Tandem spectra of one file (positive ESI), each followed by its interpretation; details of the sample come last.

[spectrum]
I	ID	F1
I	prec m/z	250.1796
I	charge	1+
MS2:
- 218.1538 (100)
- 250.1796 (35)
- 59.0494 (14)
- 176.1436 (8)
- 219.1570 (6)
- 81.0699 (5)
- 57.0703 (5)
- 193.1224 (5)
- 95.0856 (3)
Ion formula probably C15H24NO2+. Eluted at 323 s.
Peaks: m/z 250.1796 C15H24NO2+ (precursor) | m/z 218.1538 C14H20NO+ (loss of CH4O) | m/z 193.1224 C12H17O2+ (loss of C3H7N) | m/z 176.1436 C12H18N+ (loss of C3H6O2) | m/z 81.0699 C6H9+ (loss of C9H15NO2) | m/z 59.0494 C3H7O+ (loss of C12H17NO) | m/z 57.0703 C4H9+ (loss of C11H15NO2)

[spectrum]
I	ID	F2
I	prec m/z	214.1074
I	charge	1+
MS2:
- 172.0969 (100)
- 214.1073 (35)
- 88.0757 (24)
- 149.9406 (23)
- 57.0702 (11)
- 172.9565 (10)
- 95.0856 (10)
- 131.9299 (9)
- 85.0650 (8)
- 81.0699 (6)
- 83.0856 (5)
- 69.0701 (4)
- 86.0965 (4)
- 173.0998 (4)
C10H16NO4+; most likely C10H15NO4 as [M+H]+. No structure assigned. Eluted at 324 s.
Peaks: m/z 214.1073 C10H16NO4+ (precursor) | m/z 172.0969 C8H14NO3+ (loss of C2H2O) | m/z 95.0856 C7H11+ (loss of C3H5NO4) | m/z 88.0757 C4H10NO+ (loss of C6H6O3) | m/z 86.0965 C5H12N+ (loss of C5H4O4) | m/z 85.0650 C5H9O+ (loss of C5H7NO3) | m/z 83.0856 C6H11+ (loss of C4H5NO4) | m/z 81.0699 C6H9+ (loss of C4H7NO4) | m/z 69.0701 C5H9+ (loss of C5H7NO4) | m/z 57.0702 C4H9+ (loss of C6H7NO4)

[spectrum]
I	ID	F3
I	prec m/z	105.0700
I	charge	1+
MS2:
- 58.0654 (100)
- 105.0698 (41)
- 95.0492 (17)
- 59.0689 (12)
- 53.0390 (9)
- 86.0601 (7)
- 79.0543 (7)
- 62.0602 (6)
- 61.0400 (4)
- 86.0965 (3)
Ion formula C8H9+; adduct and structure open. May be an in-source fragment. Eluted at 324 s.

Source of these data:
MS platform: Q Exactive
Run type: standard
Extract: ethyl acetate
Method: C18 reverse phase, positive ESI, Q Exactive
Project: Chemical and Genetic Fungal Diversity
